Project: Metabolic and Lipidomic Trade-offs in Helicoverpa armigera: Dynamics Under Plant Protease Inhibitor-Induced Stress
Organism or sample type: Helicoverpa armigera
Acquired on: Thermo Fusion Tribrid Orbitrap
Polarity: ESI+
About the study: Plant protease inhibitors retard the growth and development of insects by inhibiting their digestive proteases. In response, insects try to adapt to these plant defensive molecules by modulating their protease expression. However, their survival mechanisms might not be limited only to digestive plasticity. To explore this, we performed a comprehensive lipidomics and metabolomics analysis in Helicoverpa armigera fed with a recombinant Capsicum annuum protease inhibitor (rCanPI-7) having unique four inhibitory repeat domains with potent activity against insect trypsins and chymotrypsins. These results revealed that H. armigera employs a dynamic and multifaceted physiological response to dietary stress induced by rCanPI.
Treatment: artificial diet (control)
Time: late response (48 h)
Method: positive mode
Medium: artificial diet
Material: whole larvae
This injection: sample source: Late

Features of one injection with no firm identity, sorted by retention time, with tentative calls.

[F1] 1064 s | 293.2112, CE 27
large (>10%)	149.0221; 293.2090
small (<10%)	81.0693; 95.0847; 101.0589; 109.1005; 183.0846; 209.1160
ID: Ion formula probably C18H29O3+. Estimated probability 0.73.
Annotated peaks: 81.0693 C6H9+; 95.0847 C7H11+; 101.0589 C5H9O2+; 109.1005 C8H13+; 209.1160 C12H17O3+ (C6H12 lost); 293.2090 C18H29O3+ (precursor)

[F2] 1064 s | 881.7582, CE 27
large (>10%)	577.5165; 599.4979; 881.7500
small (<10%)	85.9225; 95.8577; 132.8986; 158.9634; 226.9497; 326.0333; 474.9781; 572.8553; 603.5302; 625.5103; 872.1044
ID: Ion formula C55H102NaO6+; adduct and structure open. This ion alone may not settle the call.

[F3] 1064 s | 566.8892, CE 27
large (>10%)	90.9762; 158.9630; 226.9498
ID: Likely inorganic or metal-containing ion. Estimated probability 0.80.
